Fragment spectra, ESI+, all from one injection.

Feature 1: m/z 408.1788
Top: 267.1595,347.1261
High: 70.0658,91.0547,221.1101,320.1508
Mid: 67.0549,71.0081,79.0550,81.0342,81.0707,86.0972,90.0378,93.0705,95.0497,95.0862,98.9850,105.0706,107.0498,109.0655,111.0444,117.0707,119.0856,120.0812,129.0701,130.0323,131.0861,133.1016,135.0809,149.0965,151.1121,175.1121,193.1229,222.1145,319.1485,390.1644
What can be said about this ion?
Formula candidates: C17H31NO8P+, score 0.28. By mass alone: 133.1016 C10H13+, 131.0861 C10H11+, 129.0701 C10H9+, 120.0812 C8H10N+, 119.0856 C9H11+, 117.0707 C9H9+, 109.0655 C7H9O+, 107.0498 C7H7O+, 105.0706 C8H9+, 95.0862 C7H11+, 95.0497 C6H7O+, 93.0705 C7H9+, 91.0547 C7H7+, 86.0972 C5H12N+, 81.0707 C6H9+, 81.0342 C5H5O+, 79.0550 C6H7+, 70.0658 C4H8N+, 67.0549 C5H7+. Commonly read as 91.0547 (benzyl or tropylium), 70.0658 (proline immonium), though other structures fit. RT = 2.4 min

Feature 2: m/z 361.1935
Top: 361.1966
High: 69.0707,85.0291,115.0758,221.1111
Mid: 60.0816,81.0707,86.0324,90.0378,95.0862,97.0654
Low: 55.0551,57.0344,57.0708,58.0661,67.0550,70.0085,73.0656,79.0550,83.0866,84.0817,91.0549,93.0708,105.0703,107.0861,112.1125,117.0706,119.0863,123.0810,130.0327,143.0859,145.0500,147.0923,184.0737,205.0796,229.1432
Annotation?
Formula candidates: C20H29N2O2S+, score 0.53. Top candidate: [M+H]+ of C20H28N2O2S. If C20H29N2O2S+: main product ions: 221.1111 C12H17N2S+, 205.0796 C11H13N2S+, 147.0923 C9H11N2+, 130.0327 C5H8NOS+, 117.0706 C9H9+, 115.0758 C6H11O2+, 105.0703 C8H9+, 97.0654 C6H9O+, 95.0862 C7H11+, 93.0708 C7H9+, 91.0549 C7H7+, 90.0378 C3H8NS+, 85.0291 C4H5O2+, 81.0707 C6H9+, 79.0550 C6H7+, 73.0656 C4H9O+, 69.0707 C5H9+, 67.0550 C5H7+, 60.0816 C3H10N+, 58.0661 C3H8N+, 55.0551 C4H7+. RT = 2.6 min

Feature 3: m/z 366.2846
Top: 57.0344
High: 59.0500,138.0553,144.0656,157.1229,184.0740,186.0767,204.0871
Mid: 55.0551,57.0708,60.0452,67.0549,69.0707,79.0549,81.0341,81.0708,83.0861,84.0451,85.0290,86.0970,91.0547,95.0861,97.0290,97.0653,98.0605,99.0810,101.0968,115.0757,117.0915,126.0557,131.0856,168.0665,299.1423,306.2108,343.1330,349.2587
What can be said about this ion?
By mass alone: 157.1229 C9H17O2+, 144.0656 C6H10NO3+, 131.0856 C10H11+, 126.0557 C6H8NO2+, 117.0915 C6H13O2+, 101.0968 C6H13O+, 99.0810 C6H11O+, 98.0605 C5H8NO+, 97.0653 C6H9O+, 97.0290 C5H5O2+, 95.0861 C7H11+, 91.0547 C7H7+, 86.0970 C5H12N+, 85.0290 C4H5O2+, 84.0451 C4H6NO+, 83.0861 C6H11+, 81.0708 C6H9+, 81.0341 C5H5O+, 79.0549 C6H7+, 69.0707 C5H9+, 67.0549 C5H7+, 60.0452 C2H6NO+, 59.0500 C3H7O+, 57.0708 C4H9+, 57.0344 C3H5O+, 55.0551 C4H7+. RT = 2.8 min

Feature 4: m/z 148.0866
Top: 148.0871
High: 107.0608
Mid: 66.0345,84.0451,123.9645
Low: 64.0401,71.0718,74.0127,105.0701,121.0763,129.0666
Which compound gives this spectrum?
Ion formula C8H10N3+; adduct and structure open. A better scan would help confirm this. RT = 4.0 min.
Peak assignments: 148.0871 C8H10N3+ (precursor); 121.0763 C7H9N2+; 107.0608 C6H7N2+; 66.0345 C4H4N+

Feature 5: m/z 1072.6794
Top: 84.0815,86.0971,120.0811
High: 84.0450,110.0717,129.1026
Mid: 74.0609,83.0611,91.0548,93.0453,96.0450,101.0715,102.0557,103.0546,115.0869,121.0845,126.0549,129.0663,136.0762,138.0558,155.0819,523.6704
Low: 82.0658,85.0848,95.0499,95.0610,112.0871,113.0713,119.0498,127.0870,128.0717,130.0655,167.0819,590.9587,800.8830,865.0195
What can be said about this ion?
By mass alone: 138.0558 C7H8NO2+, 136.0762 C8H10NO+, 129.0663 C5H9N2O2+, 120.0811 C8H10N+, 115.0869 C5H11N2O+, 110.0717 C5H8N3+, 103.0546 C8H7+, 102.0557 C4H8NO2+, 101.0715 C4H9N2O+, 96.0450 C5H6NO+, 93.0453 C5H5N2+, 91.0548 C7H7+, 86.0971 C5H12N+, 84.0815 C5H10N+, 84.0450 C4H6NO+, 83.0611 C4H7N2+, 74.0609 C3H8NO+. Commonly read as 136.0762 (tyrosine immonium), 120.0811 (phenylalanine immonium), 110.0717 (histidine immonium), though other structures fit. RT = 6.0 min

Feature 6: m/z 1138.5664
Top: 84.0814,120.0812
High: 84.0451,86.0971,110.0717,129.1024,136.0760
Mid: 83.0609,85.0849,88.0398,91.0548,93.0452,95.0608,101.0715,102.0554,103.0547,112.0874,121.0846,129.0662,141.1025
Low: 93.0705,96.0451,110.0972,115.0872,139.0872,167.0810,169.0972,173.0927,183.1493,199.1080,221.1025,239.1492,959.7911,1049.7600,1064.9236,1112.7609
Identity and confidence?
By mass alone: 129.0662 C5H9N2O2+, 120.0812 C8H10N+, 112.0874 C5H10N3+, 110.0717 C5H8N3+, 103.0547 C8H7+, 102.0554 C4H8NO2+, 101.0715 C4H9N2O+, 95.0608 C5H7N2+, 93.0452 C5H5N2+, 91.0548 C7H7+, 88.0398 C3H6NO2+, 86.0971 C5H12N+, 84.0814 C5H10N+, 84.0451 C4H6NO+, 83.0609 C4H7N2+. Commonly read as 120.0812 (phenylalanine immonium), 110.0717 (histidine immonium), 91.0548 (benzyl or tropylium), though other structures fit. RT = 6.0 min

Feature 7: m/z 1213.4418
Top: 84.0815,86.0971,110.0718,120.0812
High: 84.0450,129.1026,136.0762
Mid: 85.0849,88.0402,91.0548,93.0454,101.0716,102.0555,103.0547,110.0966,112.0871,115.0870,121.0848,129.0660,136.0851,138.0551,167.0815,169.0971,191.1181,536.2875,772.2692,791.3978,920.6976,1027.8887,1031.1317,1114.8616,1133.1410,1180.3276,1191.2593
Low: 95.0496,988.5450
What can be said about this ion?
By mass alone: 136.0762 C8H10NO+, 129.0660 C5H9N2O2+, 120.0812 C8H10N+, 115.0870 C5H11N2O+, 112.0871 C5H10N3+, 110.0966 C7H12N+, 110.0718 C5H8N3+, 103.0547 C8H7+, 102.0555 C4H8NO2+, 101.0716 C4H9N2O+, 93.0454 C5H5N2+, 91.0548 C7H7+, 88.0402 C3H6NO2+, 86.0971 C5H12N+, 84.0815 C5H10N+, 84.0450 C4H6NO+. Commonly read as 136.0762 (tyrosine immonium), 120.0812 (phenylalanine immonium), 110.0718 (histidine immonium), though other structures fit. RT = 6.1 min

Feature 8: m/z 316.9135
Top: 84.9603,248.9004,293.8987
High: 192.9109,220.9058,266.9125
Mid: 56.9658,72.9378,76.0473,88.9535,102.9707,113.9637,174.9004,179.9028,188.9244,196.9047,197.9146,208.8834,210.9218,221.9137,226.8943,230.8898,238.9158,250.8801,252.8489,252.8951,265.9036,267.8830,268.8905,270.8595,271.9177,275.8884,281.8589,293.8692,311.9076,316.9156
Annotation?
Likely inorganic or metal-containing ion. RT = 6.3 min

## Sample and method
Source: Mus musculus
Mass spectrometer: Q Exactive Plus
Study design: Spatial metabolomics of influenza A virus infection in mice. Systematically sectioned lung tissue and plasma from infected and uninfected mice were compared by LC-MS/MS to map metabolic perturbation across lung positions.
Sample: latitude and longitude as deposited: 35.19 N, 97.44 W; method: C8 reverse phase, positive polarity, ddMS2, Q Exactive Plus; material: lung tissue; health: influenza; treatment: influenza A virus infection; extract: methanol-water then dichloromethane-methanol
Data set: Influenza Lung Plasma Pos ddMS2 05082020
